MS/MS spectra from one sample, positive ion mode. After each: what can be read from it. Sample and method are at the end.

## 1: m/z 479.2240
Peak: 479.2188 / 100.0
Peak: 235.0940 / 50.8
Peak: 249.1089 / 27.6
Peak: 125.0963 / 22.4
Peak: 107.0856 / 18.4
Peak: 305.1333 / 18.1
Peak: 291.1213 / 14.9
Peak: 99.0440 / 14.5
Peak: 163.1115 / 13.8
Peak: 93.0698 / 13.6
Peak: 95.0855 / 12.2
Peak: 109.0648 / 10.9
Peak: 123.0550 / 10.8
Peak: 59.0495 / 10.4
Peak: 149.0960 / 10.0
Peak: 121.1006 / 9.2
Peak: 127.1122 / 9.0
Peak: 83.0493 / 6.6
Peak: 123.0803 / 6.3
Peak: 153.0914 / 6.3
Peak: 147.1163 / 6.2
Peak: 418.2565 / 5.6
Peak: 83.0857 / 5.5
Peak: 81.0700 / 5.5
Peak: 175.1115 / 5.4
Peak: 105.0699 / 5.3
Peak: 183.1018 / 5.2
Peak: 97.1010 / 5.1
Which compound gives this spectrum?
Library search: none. Ranked ion formulas (unconfirmed): C21H31N6O7+ 0.15. By mass alone: 163.1115 C11H15O+, 153.0914 C9H13O2+, 149.0960 C10H13O+, 147.1163 C11H15+, 127.1122 C8H15O+, 125.0963 C8H13O+, 123.0803 C8H11O+, 123.0550 C6H7N2O+, 121.1006 C9H13+, 109.0648 C7H9O+, 107.0856 C8H11+, 105.0699 C8H9+, 99.0440 C5H7O2+, 97.1010 C7H13+, 95.0855 C7H11+, 93.0698 C7H9+, 83.0857 C6H11+, 83.0493 C5H7O+, 81.0700 C6H9+, 59.0495 C3H7O+. RT = 284 s

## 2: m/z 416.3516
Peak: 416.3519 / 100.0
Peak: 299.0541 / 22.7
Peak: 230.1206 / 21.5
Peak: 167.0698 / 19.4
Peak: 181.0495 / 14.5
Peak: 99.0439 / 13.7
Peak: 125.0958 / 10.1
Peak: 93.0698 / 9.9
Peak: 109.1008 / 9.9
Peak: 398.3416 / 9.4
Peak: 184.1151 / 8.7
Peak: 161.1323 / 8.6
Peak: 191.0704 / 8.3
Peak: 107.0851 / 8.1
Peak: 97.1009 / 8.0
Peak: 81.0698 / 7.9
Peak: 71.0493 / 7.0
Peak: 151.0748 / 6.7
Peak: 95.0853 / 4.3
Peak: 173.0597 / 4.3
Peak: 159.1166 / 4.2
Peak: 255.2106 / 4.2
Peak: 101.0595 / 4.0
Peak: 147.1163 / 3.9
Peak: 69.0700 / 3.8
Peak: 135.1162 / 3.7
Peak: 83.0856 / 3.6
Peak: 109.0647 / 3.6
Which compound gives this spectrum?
Ion formula probably C27H46NO2+. Likely class: Steroids and steroid derivatives. RT = 285 s.
Peaks:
- 69.0700 C5H9+
- 71.0493 C4H7O+
- 81.0698 C6H9+
- 83.0856 C6H11+
- 93.0698 C7H9+
- 95.0853 C7H11+
- 97.1009 C7H13+
- 99.0439 C5H7O2+
- 101.0595 C5H9O2+
- 107.0851 C8H11+
- 109.0647 C7H9O+
- 109.1008 C8H13+
- 125.0958 C8H13O+
- 135.1162 C10H15+
- 147.1163 C11H15+
- 151.0748 C9H11O2+
- 159.1166 C12H15+
- 161.1323 C12H17+
- 173.0597 C11H9O2+
- 255.2106 C19H27+ (loss of C8H19NO2)
- 398.3416 C27H44NO+ (loss of H2O)
- 416.3519 precursor
Candidates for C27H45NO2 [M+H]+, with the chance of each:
- Tomatidine, CC1CCC2(NC1)OC1CC3C4CCC5CC(O)CCC5(C)C4CCC3(C)C1C2C (0.26)
- CC(CCC=NO)C1CCC2(C)C3=C(CCC12C)C1(C)CCC(O)C(C)(C)C1CC3 (0.05)
- not listed (0.69)

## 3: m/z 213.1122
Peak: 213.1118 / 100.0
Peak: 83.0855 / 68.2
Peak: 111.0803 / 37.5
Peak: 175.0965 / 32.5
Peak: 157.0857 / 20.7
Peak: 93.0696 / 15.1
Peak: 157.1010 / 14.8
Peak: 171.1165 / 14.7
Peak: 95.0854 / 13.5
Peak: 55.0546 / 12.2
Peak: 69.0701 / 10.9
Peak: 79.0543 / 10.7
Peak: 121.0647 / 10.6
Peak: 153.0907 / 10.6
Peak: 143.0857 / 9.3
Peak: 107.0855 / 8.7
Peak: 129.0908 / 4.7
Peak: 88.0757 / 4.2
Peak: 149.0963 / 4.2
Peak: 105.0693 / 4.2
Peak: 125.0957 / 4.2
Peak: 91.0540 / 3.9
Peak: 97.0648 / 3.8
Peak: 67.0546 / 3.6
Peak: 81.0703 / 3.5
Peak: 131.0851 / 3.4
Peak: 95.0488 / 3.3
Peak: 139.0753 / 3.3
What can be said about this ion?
C11H17O4+; most likely C11H16O4 as [M+H]+. No structure assigned. RT = 287 s.
Peaks:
- 55.0546 C4H7+ (loss of C7H10O4)
- 67.0546 C5H7+ (loss of C6H10O4)
- 69.0701 C5H9+ (loss of C6H8O4)
- 79.0543 C6H7+ (loss of C5H10O4)
- 81.0703 C6H9+ (loss of C5H8O4)
- 83.0855 C6H11+ (loss of C5H6O4)
- 91.0540 C7H7+ (loss of C4H10O4)
- 93.0696 C7H9+ (loss of C4H8O4)
- 95.0488 C6H7O+ (loss of C5H10O3)
- 95.0854 C7H11+ (loss of C4H6O4)
- 97.0648 C6H9O+ (loss of C5H8O3)
- 105.0693 C8H9+ (loss of C3H8O4)
- 107.0855 C8H11+ (loss of C3H6O4)
- 111.0803 C7H11O+ (loss of C4H6O3)
- 121.0647 C8H9O+ (loss of C3H8O3)
- 125.0957 C8H13O+ (loss of C3H4O3)
- 129.0908 C7H13O2+ (loss of C4H4O2)
- 131.0851 C10H11+ (loss of CH6O4)
- 139.0753 C8H11O2+ (loss of C3H6O2)
- 149.0963 C10H13O+ (loss of CH2O2 + H2O)
- 153.0907 C9H13O2+ (loss of C2H4O2)
- 157.0857 C8H13O3+ (loss of C3H4O)
- 175.0965 C8H15O4+ (loss of C3H2)
- 213.1118 precursor
Candidates, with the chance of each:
- 8-oxo-8-prop-2-ynoxyoctanoic acid, C#CCOC(=O)CCCCCCC(=O)O as [M+H]+ (0.29)
- 8-(oxiran-2-ylmethoxy)-8-oxooctanoic acid, O=C(O)CCCCCCC(=O)OCC1CO1 as [M+H-H2O]+ (0.07)
- not listed (0.64)

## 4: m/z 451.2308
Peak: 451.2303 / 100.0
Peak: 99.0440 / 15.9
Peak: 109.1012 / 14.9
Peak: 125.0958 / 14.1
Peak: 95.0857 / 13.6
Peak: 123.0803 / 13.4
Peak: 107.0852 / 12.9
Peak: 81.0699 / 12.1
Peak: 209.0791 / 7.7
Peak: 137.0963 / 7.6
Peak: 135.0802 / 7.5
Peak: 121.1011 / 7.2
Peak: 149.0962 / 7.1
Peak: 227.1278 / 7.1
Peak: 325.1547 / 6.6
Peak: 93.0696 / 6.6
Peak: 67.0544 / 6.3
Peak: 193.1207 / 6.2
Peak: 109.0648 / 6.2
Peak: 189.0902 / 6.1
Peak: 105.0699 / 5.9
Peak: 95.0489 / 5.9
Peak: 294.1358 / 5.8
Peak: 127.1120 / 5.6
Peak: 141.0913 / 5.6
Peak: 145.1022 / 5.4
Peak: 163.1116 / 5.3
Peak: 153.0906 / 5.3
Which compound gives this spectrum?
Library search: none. No formula scored well. By mass alone: 163.1116 C11H15O+, 149.0962 C10H13O+, 141.0913 C8H13O2+, 137.0963 C9H13O+, 135.0802 C9H11O+, 127.1120 C8H15O+, 125.0958 C8H13O+, 123.0803 C8H11O+, 121.1011 C9H13+, 109.1012 C8H13+, 109.0648 C7H9O+, 107.0852 C8H11+, 105.0699 C8H9+, 99.0440 C5H7O2+, 95.0857 C7H11+, 95.0489 C6H7O+, 93.0696 C7H9+, 81.0699 C6H9+, 67.0544 C5H7+. RT = 286 s

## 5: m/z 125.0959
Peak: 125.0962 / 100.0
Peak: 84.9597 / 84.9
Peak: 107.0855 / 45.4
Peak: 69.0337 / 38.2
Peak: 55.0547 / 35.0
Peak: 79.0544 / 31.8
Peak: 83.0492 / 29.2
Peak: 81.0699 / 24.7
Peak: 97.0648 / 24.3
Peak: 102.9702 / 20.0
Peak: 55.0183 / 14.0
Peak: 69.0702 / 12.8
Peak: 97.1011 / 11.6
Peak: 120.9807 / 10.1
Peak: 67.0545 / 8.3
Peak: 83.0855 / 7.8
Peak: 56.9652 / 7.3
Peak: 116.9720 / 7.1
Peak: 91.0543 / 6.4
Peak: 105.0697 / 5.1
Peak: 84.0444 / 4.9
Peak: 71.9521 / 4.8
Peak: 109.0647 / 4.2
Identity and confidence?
C8H13O+; most likely C8H12O as [M+H]+. No structure assigned. RT = 288 s.
Peaks:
- 55.0183 C3H3O+ (loss of C5H10)
- 55.0547 C4H7+ (loss of C4H6O)
- 67.0545 C5H7+ (loss of C3H6O)
- 69.0337 C4H5O+ (loss of C4H8)
- 69.0702 C5H9+ (loss of C3H4O)
- 79.0544 C6H7+ (loss of C2H6O)
- 81.0699 C6H9+ (loss of C2H4O)
- 83.0492 C5H7O+ (loss of C3H6)
- 83.0855 C6H11+ (loss of C2H2O)
- 91.0543 C7H7+ (loss of CH6O)
- 97.0648 C6H9O+ (loss of C2H4)
- 97.1011 C7H13+ (loss of CO)
- 107.0855 C8H11+ (loss of H2O)
- 109.0647 C7H9O+ (loss of CH4)
- 125.0962 precursor
Candidates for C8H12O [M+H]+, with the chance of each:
- 3,6-dimethylcyclohex-3-en-1-one, CC1=CCC(C)C(=O)C1 (0.04)
- 4,5-dimethylcyclohex-3-en-1-one, CC1=CCC(=O)CC1C (0.04)
- 3,5-Dimethyl-2-cyclohexen-1-one, CC1=CC(=O)CC(C)C1 (0.03)
- not listed (0.89)

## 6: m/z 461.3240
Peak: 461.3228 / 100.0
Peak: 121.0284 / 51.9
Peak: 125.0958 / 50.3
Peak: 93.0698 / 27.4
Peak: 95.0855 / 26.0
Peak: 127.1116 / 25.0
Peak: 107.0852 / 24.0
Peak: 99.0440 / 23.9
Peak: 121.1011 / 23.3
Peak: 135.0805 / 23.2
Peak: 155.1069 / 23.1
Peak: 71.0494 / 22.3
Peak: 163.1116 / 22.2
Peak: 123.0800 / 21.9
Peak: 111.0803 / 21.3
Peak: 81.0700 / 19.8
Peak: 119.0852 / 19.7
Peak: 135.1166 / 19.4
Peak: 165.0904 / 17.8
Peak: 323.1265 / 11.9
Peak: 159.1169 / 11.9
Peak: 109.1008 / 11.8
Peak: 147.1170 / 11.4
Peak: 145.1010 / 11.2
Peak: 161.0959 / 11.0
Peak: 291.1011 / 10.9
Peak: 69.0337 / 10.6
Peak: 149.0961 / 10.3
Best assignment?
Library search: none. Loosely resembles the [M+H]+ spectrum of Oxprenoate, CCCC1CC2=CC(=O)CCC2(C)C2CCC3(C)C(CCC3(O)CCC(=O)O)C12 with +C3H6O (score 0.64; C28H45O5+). Ranked ion formulas (unconfirmed): C28H45O5+ 0.39. By mass alone: 163.1116 C11H15O+, 159.1169 C12H15+, 155.1069 C9H15O2+, 149.0961 C10H13O+, 147.1170 C11H15+, 145.1010 C11H13+, 135.1166 C10H15+, 135.0805 C9H11O+, 127.1116 C8H15O+, 125.0958 C8H13O+, 123.0800 C8H11O+, 121.1011 C9H13+, 119.0852 C9H11+, 111.0803 C7H11O+, 109.1008 C8H13+, 107.0852 C8H11+, 99.0440 C5H7O2+, 95.0855 C7H11+, 93.0698 C7H9+, 81.0700 C6H9+, 71.0494 C4H7O+, 69.0337 C4H5O+. RT = 289 s

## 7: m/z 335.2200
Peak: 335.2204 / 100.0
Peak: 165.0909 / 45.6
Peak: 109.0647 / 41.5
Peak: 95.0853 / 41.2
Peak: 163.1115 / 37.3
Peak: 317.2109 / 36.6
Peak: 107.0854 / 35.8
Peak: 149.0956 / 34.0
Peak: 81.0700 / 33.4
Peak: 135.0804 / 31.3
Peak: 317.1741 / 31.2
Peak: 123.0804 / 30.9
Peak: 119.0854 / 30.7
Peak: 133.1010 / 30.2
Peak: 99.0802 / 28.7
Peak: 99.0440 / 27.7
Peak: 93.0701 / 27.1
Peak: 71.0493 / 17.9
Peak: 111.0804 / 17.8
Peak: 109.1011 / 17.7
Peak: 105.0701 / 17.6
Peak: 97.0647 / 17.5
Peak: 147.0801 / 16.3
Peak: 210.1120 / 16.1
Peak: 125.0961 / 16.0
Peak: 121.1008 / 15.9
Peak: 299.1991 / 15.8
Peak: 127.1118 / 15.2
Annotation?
C20H31O4+; most likely C20H30O4 as [M+H]+. No structure assigned. RT = 286 s.
Peaks:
- 71.0493 C4H7O+
- 81.0700 C6H9+
- 93.0701 C7H9+
- 95.0853 C7H11+
- 97.0647 C6H9O+
- 99.0440 C5H7O2+
- 99.0802 C6H11O+
- 105.0701 C8H9+
- 107.0854 C8H11+
- 109.0647 C7H9O+
- 109.1011 C8H13+
- 111.0804 C7H11O+
- 119.0854 C9H11+
- 121.1008 C9H13+
- 123.0804 C8H11O+
- 125.0961 C8H13O+
- 127.1118 C8H15O+
- 133.1010 C10H13+
- 135.0804 C9H11O+
- 147.0801 C10H11O+ (loss of C10H20O3)
- 149.0956 C10H13O+ (loss of C10H18O3)
- 163.1115 C11H15O+ (loss of C9H16O3)
- 165.0909 C10H13O2+ (loss of C10H18O2)
- 317.2109 C20H29O3+ (loss of H2O)
- 335.2204 precursor

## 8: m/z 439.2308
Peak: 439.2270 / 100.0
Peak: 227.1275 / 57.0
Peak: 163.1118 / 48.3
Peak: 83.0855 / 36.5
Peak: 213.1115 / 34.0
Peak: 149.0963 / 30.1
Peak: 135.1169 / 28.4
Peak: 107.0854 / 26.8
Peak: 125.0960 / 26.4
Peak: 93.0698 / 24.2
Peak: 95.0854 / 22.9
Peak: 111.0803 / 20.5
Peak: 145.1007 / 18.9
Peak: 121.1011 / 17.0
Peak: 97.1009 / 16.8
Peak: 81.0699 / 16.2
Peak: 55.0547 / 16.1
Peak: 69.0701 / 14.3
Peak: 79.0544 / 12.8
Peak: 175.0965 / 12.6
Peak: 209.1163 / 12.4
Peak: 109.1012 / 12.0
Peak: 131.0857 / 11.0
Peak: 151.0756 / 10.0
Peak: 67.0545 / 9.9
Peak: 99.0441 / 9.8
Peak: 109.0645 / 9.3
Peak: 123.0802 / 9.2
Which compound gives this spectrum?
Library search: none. Ranked ion formulas (unconfirmed): C23H35O8+ 0.32. By mass alone: 163.1118 C11H15O+, 151.0756 C9H11O2+, 149.0963 C10H13O+, 145.1007 C11H13+, 135.1169 C10H15+, 131.0857 C10H11+, 125.0960 C8H13O+, 123.0802 C8H11O+, 121.1011 C9H13+, 111.0803 C7H11O+, 109.1012 C8H13+, 109.0645 C7H9O+, 107.0854 C8H11+, 99.0441 C5H7O2+, 97.1009 C7H13+, 95.0854 C7H11+, 93.0698 C7H9+, 83.0855 C6H11+, 81.0699 C6H9+, 79.0544 C6H7+, 69.0701 C5H9+, 67.0545 C5H7+, 55.0547 C4H7+. RT = 284 s

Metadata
Organism: Homo sapiens
Mass spectrometer: Q Exactive
Study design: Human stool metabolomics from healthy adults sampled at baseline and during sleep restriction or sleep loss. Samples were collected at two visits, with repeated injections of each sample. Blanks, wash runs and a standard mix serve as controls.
Extract: ethanol-water (9:1)
Time: visit 2
Treatment: sleep restriction/sleep loss
Material: stool
Method: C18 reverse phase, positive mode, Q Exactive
Project: ONR Primary - Stool
